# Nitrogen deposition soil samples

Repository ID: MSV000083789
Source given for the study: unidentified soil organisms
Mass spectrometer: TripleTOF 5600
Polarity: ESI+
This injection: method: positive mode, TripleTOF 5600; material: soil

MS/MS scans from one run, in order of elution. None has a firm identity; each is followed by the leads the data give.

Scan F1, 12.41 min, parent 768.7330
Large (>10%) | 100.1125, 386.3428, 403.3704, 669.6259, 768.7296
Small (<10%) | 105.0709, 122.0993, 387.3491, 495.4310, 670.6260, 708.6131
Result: Low-mass fragments fit 105.0709 C8H9+, 100.1125 C6H14N+. Formula: undetermined. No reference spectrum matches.

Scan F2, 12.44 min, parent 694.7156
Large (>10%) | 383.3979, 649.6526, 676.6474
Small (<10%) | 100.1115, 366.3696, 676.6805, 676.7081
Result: Likely inorganic or metal-containing ion. A better scan would help confirm this.

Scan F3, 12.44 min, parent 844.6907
Large (>10%) | 195.0356, 280.2637 [C18H34NO+], 649.6478 [C43H85O3+ (loss of C5H9NO7)], 650.6650 [C46H84N+ (loss of C2H10O10)], 664.6118, 664.6516, 682.6050 [C41H80NO6+ (loss of C7H14O4)], 682.6397 [C42H84NO5+ (loss of C6H10O5)], 723.6091 [C44H83O7+ (loss of C4H11NO3)], 723.6330, 724.6033, 844.7017
Small (<10%) | 366.3625, 383.4035, 646.5968 [C38H80NO6+ (loss of C10H14O4)], 646.6273 [C46H80N+ (loss of C2H14O10)], 664.6296 [C42H82NO4+ (loss of C6H12O6)], 673.6362 [C41H85O6+ (loss of C7H9NO4)]
Result: A weak lead: HexCer 42:1;O4, C48H93NO10, [M+H]+.

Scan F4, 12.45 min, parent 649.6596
Large (>10%) | 366.3696, 383.3983 [C24H51N2O+], 649.6559 [precursor]
Small (<10%) | 100.1121 [C6H14N+], 117.1378
Result: Tentatively N-[6-(octadecanoylamino)hexyl]octadecanamide, CCCCCCCCCCCCCCCCCC(=O)NCCCCCCNC(=O)CCCCCCCCCCCCCCCCC or a related isomer (C42H84N2O2, [M+H]+). Class: Fatty Acyls.
Possible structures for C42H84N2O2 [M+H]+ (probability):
  N-[6-(octadecanoylamino)hexyl]octadecanamide, CCCCCCCCCCCCCCCCCC(=O)NCCCCCCNC(=O)CCCCCCCCCCCCCCCCC 0.63
  none of these 0.37

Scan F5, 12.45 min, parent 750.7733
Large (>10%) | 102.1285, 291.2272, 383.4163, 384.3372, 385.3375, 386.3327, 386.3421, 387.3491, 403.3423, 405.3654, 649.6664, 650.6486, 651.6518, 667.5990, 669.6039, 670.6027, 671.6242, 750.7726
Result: Low-mass fragments fit 102.1285 C6H16N+. Tentative formulas, best first: C49H100NO3+ (score 0.25, explains 54%). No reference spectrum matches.

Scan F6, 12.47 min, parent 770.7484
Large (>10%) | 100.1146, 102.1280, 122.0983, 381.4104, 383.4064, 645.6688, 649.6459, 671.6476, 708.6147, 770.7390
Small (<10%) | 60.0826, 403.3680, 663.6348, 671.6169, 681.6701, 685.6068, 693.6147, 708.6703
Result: Low-mass fragments fit 122.0983 C8H12N+, 102.1280 C6H16N+. Formula: undetermined. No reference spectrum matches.

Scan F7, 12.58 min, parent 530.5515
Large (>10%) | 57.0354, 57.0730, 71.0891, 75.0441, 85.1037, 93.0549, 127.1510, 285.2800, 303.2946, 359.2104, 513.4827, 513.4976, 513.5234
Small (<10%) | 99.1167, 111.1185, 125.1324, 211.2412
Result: Mass differences fit NH3 to 513.5234. Low-mass fragments fit 99.1167 C7H15+, 93.0549 C3H9O3+, 75.0441 C3H7O2+. Formula: undetermined. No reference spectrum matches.

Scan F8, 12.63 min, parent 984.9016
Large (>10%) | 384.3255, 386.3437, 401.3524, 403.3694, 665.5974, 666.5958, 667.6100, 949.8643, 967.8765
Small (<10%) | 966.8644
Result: Mass differences fit NH3 to 967.8765, H2O + NH3 to 949.8643. Formula: undetermined. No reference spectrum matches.

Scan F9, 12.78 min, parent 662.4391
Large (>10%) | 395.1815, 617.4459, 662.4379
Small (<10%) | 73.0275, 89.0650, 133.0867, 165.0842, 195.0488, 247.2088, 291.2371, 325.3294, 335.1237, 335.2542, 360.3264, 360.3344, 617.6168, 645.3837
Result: Best ion formula, uncertain: C30H64NO14+. Another ion of the same compound would help confirm this.

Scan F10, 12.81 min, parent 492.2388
Large (>10%) | 105.0718 [C8H9+], 107.0492 [C7H7O+], 121.0642 [C8H9O+], 131.0494 [C9H7O+], 133.0641 [C9H9O+], 145.0641 [C10H9O+], 147.0806 [C10H11O+], 159.0807 [C11H11O+], 163.0741, 177.0914 [C11H13O2+], 189.0911 [C12H13O2+], 251.1053 [C17H15O2+], 325.1421 [C20H21O4+ (loss of C9H13NO2)], 492.2359 [precursor]
Small (<10%) | 91.0564, 171.0791, 207.1013 [C12H15O3+], 307.1306
Result: The ion is C29H34NO6+.

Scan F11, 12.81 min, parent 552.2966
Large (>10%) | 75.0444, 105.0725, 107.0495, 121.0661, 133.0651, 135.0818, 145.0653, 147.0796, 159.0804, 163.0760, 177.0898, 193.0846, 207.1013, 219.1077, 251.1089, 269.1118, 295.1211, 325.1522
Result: Low-mass fragments fit 75.0444 C3H7O2+. Formula: undetermined. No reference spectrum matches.

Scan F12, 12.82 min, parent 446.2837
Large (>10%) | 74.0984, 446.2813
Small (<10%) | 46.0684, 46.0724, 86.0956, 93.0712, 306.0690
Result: Low-mass fragments fit 93.0712 C7H9+, 86.0956 C5H12N+. Formula: undetermined. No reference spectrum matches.

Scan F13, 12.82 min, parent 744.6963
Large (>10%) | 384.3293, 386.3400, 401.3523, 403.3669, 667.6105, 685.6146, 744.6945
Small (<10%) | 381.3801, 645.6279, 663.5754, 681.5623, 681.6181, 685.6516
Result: Tentative formulas, best first: C47H90N3O3+ (score 0.35, explains 84%). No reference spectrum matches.

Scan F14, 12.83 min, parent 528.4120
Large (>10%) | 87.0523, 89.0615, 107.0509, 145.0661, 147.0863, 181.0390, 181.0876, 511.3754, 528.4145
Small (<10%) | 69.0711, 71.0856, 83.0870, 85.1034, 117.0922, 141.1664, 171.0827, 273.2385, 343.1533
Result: Best ion formula, uncertain: C26H58NO9+. A better scan would help confirm this.

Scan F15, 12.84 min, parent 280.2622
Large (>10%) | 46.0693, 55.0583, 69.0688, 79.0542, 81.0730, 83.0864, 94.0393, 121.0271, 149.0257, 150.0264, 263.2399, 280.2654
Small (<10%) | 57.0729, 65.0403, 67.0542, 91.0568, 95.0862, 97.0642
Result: Low-mass fragments fit 95.0862 C7H11+, 83.0864 C6H11+, 69.0688 C5H9+, 65.0403 C5H5+. Formula: undetermined. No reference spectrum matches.

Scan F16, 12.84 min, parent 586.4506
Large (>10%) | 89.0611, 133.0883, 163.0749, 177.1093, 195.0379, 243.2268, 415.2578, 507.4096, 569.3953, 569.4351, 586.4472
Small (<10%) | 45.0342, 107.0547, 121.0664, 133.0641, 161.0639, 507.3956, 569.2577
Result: Low-mass fragments fit 89.0611 C4H9O2+, 45.0342 C2H5O+. Commonly read as 89.0611 (polyethylene glycol unit), though other structures fit. Formula: undetermined. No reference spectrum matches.

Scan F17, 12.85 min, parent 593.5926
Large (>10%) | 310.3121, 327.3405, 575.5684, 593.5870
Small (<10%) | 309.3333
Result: Tentative formulas, best first: C38H77N2O2+ (score 0.31, explains 88%). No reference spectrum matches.

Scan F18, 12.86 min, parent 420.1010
Large (>10%) | 73.0649 [C4H9O+], 85.1026 [C6H13+], 107.9687, 119.0865, 129.0614, 133.0642 [C9H9O+], 147.0800 [C10H11O+], 163.0721 [C8H10F3+], 173.0803 [C6H12F3O2+], 207.1017, 215.1252 [C15H16F+], 334.0683, 335.1200, 335.1405
Small (<10%) | 73.0732, 80.0523 [C2H7FNO+], 105.0683, 145.0697
Result: Best ion formula, uncertain: C19H16F6NO3+.
Possible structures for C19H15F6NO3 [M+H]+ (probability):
  COc1ccc(C(C)=O)cc1CC(=O)Nc1cc(C(F)(F)F)cc(C(F)(F)F)c1 0.20
  none of these 0.80

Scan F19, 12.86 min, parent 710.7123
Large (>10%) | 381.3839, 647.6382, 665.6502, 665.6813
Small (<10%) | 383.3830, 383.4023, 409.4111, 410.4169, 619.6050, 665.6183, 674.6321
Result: Tentative formulas, best first: C49H92NO+ (score 0.14, explains 47%). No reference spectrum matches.

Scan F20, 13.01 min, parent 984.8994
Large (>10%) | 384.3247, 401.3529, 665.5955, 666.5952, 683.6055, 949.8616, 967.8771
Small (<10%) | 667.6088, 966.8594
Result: Mass differences fit NH3 to 967.8771, H2O + NH3 to 949.8616. Formula: undetermined. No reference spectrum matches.

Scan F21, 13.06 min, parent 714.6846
Large (>10%) | 386.3444 [C26H44NO+], 403.3717 [C26H47N2O+], 414.3742 [C28H48NO+], 431.3901 [C29H51O2+], 669.6322 [C44H81N2O2+ (loss of C2H7N)], 669.6634 [C45H85N2O+ (loss of CH3NO)], 696.6346, 697.6436, 714.6810 [precursor]
Small (<10%) | 105.0705 [C8H9+], 107.0535, 131.0867 [C10H11+], 190.1278, 415.3706 [C27H47N2O+], 669.6056, 696.6778, 697.6086, 697.6989
Result: Best ion formula, uncertain: C46H88N3O2+. A better scan would help confirm this.
Possible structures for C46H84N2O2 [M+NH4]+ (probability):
  CCCCCCCCCCCCCCCCCCCC(=O)NCc1cccc(CNC(=O)CCCCCCCCCCCCCCCCC)c1 (in silico) 0.10
  none of these 0.90

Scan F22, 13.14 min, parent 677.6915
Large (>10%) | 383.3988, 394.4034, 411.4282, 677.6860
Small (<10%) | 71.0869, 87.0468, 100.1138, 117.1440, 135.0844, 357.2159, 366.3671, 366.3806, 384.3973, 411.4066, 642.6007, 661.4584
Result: Low-mass fragments fit 100.1138 C6H14N+. Tentative formulas, best first: C44H89N2O2+ (score 0.32, explains 57%). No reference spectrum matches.

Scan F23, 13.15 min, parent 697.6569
Large (>10%) | 105.0699 [C8H9+], 386.3440 [C26H44NO+], 403.3683 [C26H47N2O+], 414.3737 [C28H48NO+], 431.3969 [C28H51N2O+], 620.6031, 643.6083, 648.6399, 697.6556 [precursor]
Small (<10%) | 100.1098, 221.0928, 379.3640, 381.3962, 415.3672 [C27H47N2O+], 638.6246 [C44H80NO+ (loss of C2H5NO)], 661.5964, 661.6251, 679.6224
Result: Ion C46H85N2O2+, likely [M+H]+ of C46H84N2O2; structure open.
Possible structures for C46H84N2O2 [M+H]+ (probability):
  CCCCCCCCCCCCCCCCCCCC(=O)NCc1cccc(CNC(=O)CCCCCCCCCCCCCCCCC)c1 (in silico) 0.16
  none of these 0.84

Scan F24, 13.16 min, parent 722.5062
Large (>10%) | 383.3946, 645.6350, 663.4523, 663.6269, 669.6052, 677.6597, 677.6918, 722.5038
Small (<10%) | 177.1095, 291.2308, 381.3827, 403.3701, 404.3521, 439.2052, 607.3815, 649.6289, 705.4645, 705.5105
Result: Formula: undetermined. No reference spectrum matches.

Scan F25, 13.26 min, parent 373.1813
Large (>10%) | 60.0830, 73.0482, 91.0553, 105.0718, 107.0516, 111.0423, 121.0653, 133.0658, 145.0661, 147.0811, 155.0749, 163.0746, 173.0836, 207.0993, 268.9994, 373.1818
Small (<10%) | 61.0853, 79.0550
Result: Low-mass fragments fit 91.0553 C7H7+, 79.0550 C6H7+. Commonly read as 91.0553 (benzyl or tropylium), though other structures fit. Formula: undetermined. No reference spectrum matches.
